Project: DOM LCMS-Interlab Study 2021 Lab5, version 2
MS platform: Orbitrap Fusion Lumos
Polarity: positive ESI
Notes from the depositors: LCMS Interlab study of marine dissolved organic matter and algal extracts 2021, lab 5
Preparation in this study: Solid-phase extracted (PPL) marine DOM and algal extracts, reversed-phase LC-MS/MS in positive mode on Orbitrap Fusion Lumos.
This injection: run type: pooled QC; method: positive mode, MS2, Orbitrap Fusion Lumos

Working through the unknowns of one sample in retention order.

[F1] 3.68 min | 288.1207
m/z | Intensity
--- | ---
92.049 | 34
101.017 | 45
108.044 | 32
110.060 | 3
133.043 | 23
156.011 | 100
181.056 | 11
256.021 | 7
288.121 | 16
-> By mass alone: 108.044 C6H6NO+, 92.049 C6H6N+. Formula: undetermined. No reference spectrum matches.

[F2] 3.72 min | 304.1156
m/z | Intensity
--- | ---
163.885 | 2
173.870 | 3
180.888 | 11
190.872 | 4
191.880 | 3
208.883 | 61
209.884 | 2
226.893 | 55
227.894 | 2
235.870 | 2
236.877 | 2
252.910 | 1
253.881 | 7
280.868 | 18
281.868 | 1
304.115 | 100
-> The ion is C14H19NNaO5+. This ion alone may not settle the call. Much of the strong signal is not assigned to this ion.

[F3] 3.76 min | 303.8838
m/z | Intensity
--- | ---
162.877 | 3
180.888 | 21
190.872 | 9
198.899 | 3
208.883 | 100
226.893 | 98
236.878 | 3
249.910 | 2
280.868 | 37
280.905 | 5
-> Likely inorganic or metal-containing ion.

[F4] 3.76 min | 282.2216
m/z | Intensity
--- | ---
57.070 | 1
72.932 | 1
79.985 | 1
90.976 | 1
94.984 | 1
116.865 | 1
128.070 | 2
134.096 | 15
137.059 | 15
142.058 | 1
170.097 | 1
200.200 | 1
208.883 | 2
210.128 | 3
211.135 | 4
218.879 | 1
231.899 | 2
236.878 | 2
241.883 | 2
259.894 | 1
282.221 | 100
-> Likely formula C20H27N ([M+H]+, ion C20H28N+).

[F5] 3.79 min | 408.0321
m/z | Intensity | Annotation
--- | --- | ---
92.049 | 6 | C6H6N+
108.044 | 9 | C6H6NO+
156.011 | 19 | C6H6NO2S+
207.022 | 2 | 
221.001 | 3 | 
225.033 | 5 | C9H9N2O3S+ (loss of C7H5NO3S)
235.017 | 11 | C10H7N2O3S+ (loss of C6H7NO3S)
253.028 | 100 | C10H9N2O4S+ (loss of C6H5NO2S)
408.031 | 23 | precursor
-> Likely formula C16H13N3O6S2 ([M+H]+, ion C16H14N3O6S2+). Class: Benzene and substituted derivatives.

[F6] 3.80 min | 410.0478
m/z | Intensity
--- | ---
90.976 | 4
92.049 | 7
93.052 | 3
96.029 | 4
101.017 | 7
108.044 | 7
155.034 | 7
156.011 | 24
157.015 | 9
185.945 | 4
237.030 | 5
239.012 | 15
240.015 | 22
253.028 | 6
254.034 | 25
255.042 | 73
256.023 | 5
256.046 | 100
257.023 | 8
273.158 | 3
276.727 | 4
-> By mass alone: 155.034 C7H7O4+, 108.044 C6H6NO+, 92.049 C6H6N+. Formula: undetermined. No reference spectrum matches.

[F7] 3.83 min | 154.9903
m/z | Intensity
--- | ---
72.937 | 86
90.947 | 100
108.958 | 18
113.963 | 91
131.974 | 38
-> Likely inorganic or metal-containing ion.

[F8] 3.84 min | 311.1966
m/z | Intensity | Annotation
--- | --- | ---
62.087 | 2 | 
69.037 | 2 | 
85.065 | 3 | 
121.930 | 2 | 
137.060 | 100 | C8H9O2+ (loss of C8H18N2O2)
142.086 | 13 | C7H12NO2+ (loss of C9H15NO2)
205.962 | 2 | 
260.816 | 3 | 
266.138 | 10 | C14H20NO4+ (loss of C2H7N)
287.206 | 2 | 
-> Likely formula C16H23NO4 ([M+NH4]+, ion C16H27N2O4+).

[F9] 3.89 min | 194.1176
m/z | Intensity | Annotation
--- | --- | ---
58.065 | 19 | C3H8N+ (loss of C8H8O2)
67.946 | 5 | 
105.033 | 2 | 
107.049 | 14 | C7H7O+ (loss of C4H9NO)
110.060 | 3 | 
135.044 | 100 | C8H7O2+ (loss of C3H9N)
138.066 | 5 | 
142.978 | 18 | 
147.957 | 3 | 
170.973 | 11 | 
194.118 | 72 | precursor
-> Likely formula C11H16NO2 ([M]+, ion C11H16NO2+).
Chance of each structure for C11H16NO2 [M]+: (4-carboxyphenyl)methyl-trimethylazanium, C[N+](C)(C)Cc1ccc(C(=O)O)cc1: 0.56; (3-carboxyphenyl)methyl-trimethylazanium, C[N+](C)(C)Cc1cccc(C(=O)O)c1: 0.06; none of these: 0.38

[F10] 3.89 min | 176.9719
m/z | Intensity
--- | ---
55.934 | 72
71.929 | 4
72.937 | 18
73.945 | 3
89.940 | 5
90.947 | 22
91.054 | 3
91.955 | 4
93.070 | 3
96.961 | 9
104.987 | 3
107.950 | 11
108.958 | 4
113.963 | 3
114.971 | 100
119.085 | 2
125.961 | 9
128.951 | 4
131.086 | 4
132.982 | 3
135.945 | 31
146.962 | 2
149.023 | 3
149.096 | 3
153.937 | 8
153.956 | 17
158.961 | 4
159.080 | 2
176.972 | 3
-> Likely inorganic or metal-containing ion.

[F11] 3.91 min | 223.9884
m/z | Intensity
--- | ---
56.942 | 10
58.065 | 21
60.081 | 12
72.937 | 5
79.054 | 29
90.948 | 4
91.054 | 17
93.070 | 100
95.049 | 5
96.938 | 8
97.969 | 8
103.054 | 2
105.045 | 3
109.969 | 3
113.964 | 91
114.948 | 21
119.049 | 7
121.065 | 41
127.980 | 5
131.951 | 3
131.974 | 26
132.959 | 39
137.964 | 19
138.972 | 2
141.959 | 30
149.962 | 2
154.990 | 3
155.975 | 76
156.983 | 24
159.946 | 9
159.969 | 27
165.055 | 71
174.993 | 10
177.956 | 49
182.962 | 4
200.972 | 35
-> Likely inorganic or metal-containing ion.

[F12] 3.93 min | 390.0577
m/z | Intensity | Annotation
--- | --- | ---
92.049 | 9 | C6H6N+
108.044 | 11 | C6H6NO+
156.011 | 34 | C6H6NO2S+
235.054 | 100 | C11H11N2O2S+ (loss of C6H5NO2S)
315.010 | 2 | 
390.057 | 14 | precursor
-> Likely formula C17H15N3O4S2 ([M+H]+, ion C17H16N3O4S2+).

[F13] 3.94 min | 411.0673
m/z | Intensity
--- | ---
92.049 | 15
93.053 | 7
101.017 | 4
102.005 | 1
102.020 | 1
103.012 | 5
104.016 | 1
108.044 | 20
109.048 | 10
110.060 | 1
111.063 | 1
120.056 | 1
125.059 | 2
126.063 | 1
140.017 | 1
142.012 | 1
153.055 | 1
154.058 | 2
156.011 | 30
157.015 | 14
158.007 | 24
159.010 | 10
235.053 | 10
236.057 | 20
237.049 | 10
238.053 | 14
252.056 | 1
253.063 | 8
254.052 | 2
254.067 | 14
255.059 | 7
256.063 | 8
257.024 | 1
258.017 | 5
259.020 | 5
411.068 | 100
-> By mass alone: 125.059 C7H9O2+, 108.044 C6H6NO+, 92.049 C6H6N+. Formula: undetermined. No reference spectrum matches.

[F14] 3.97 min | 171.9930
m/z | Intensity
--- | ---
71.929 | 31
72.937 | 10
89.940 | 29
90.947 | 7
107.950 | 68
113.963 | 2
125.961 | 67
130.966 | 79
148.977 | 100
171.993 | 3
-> Likely inorganic or metal-containing ion.

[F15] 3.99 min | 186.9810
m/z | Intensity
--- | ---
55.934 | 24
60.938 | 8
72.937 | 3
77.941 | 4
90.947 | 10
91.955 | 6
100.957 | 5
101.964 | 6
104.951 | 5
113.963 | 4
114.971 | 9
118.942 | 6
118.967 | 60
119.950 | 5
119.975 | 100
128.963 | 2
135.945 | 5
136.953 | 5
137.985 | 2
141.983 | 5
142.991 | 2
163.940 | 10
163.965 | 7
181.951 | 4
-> Likely inorganic or metal-containing ion.

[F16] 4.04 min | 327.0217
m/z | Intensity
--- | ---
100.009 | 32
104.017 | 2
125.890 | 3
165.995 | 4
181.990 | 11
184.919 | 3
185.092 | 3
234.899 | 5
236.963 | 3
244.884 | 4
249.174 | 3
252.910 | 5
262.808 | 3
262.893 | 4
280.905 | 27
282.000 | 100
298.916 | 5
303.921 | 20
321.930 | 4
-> Losses from the precursor: CH3NO to 282.000. Tentative formulas, best first: C11H11N4O4S2+, score 0.60. The first would be C11H10N4O4S2 as [M+H]+. Under C11H11N4O4S2+: peaks explained: 282.000 C10H8N3O3S2+, 181.990 C7H4NO3S+. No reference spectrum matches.
